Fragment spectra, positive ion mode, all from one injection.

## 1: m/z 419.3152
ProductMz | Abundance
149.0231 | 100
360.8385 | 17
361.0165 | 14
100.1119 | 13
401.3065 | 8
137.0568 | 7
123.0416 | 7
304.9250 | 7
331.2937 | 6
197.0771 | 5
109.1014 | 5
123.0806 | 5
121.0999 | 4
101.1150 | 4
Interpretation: Tentatively Diisononyl phthalate, CC(C)CCCCCCOC(=O)c1ccccc1C(=O)OCCCCCCC(C)C or a related isomer (C26H42O4, [M+H]+). Estimated probability 0.55. It comes off at 85.8 min.
Fragment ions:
- 109.1014: C8H13+
- 123.0806: C8H11O+
- 149.0231: C8H5O3+
- 401.3065: C26H41O3+ (H2O lost)
Candidates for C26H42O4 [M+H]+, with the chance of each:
- Diisononyl phthalate, CC(C)CCCCCCOC(=O)c1ccccc1C(=O)OCCCCCCC(C)C 0.49
- none of these 0.51

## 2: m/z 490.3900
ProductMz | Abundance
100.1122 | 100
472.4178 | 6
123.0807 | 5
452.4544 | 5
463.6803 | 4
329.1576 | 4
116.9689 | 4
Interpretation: Ion formula probably C30H52NO4+. A better scan would help confirm this. Estimated probability 0.71. It comes off at 85.0 min.
Fragment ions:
- 100.1122: C6H14N+
- 123.0807: C8H11O+

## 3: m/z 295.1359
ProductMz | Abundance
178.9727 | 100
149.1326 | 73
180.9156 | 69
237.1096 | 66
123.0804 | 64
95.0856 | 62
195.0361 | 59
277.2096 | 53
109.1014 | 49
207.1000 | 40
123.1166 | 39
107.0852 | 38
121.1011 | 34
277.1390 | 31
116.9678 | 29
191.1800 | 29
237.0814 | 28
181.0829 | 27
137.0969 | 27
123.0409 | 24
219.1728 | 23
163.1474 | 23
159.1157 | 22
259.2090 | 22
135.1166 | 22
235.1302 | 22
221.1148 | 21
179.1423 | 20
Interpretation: Likely siloxane background ion. A better scan would help confirm this. Estimated probability 0.93. It comes off at 85.7 min.

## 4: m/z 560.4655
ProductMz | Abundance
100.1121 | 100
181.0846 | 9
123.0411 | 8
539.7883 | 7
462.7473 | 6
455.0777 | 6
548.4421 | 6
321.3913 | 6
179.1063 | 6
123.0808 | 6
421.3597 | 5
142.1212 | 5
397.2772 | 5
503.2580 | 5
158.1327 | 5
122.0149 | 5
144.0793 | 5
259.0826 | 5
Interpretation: Ion formula probably C35H62NO4+. A better scan would help confirm this. Estimated probability 0.74. It comes off at 85.6 min.
Fragment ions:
- 100.1121: C6H14N+
- 123.0808: C8H11O+
- 179.1063: C11H15O2+

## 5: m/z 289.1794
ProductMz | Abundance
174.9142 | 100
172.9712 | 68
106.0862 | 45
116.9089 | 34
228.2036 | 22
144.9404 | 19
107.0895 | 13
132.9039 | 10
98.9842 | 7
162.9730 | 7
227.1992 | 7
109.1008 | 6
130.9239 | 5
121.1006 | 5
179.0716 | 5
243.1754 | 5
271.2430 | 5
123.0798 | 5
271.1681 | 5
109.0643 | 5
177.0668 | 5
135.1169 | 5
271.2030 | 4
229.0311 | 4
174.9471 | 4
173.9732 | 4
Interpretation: Ion formula probably C18H25O3+. This spectrum alone may not be enough to confirm it. Much of the strong signal is not assigned to this ion. It comes off at 85.4 min.

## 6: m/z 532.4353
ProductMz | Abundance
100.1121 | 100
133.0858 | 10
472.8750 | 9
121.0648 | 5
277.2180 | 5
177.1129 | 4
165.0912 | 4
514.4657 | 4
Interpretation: Ion formula probably C33H58NO4+. A better scan would help confirm this. Estimated probability 0.76. It comes off at 84.9 min.
Fragment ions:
- 100.1121: C6H14N+
- 121.0648: C8H9O+
- 165.0912: C10H13O2+

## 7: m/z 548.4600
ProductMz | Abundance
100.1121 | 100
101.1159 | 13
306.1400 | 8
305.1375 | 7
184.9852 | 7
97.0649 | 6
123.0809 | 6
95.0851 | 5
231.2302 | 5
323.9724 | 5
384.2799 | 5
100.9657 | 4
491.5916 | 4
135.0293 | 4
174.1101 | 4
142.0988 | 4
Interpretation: Fragments with one fitting formula: 123.0809 C8H11O+, 100.1121 C6H14N+, 97.0649 C6H9O+, 95.0851 C7H11+. No formula scored well. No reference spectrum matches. It comes off at 85.4 min.

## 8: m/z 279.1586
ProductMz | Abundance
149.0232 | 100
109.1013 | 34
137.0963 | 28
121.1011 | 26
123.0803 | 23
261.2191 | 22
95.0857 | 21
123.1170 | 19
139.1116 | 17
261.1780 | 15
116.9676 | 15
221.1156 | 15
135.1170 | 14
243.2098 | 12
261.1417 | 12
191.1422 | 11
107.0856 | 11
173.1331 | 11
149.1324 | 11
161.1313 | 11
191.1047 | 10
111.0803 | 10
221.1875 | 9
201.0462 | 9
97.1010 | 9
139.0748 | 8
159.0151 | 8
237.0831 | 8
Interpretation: Likely formula C16H22O4 ([M+H]+, ion C16H23O4+). Likely class: Benzene and substituted derivatives. Estimated probability 0.83. It comes off at 85.6 min.
Fragment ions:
- 95.0857: C7H11+ (C9H12O4 lost)
- 97.1010: C7H13+ (C9H10O4 lost)
- 107.0856: C8H11+ (C8H12O4 lost)
- 109.1013: C8H13+ (C8H10O4 lost)
- 111.0803: C7H11O+ (C9H12O3 lost)
- 121.1011: C9H13+ (C7H10O4 lost)
- 123.0803: C8H11O+ (C8H12O3 lost)
- 123.1170: C9H15+ (C7H8O4 lost)
- 135.1170: C10H15+ (C6H8O4 lost)
- 137.0963: C9H13O+ (C7H10O3 lost)
- 139.0748: C8H11O2+ (C8H12O2 lost)
- 139.1116: C9H15O+ (C7H8O3 lost)
- 149.0232: C8H5O3+ (C8H18O lost)
- 149.1324: C11H17+ (C5H6O4 lost)
- 173.1331: C13H17+ (C3H6O4 lost)
- 191.1422: C13H19O+ (C3H4O3 lost)
Candidates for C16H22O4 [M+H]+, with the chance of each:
- Dibutyl phthalate, CCCCOC(=O)c1ccccc1C(=O)OCCCC 0.07
- Octyl hydrogen phthalate, CCCCCCCCOC(=O)c1ccccc1C(=O)O 0.03
- none of these 0.90

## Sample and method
Source: Mus musculus
MS platform: LTQ Orbitrap Velos
Study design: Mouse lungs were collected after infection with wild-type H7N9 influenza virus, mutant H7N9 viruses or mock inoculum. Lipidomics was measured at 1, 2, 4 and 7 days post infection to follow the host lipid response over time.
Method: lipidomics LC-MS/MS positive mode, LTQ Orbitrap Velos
Time: 2 days
Material: lung
Project: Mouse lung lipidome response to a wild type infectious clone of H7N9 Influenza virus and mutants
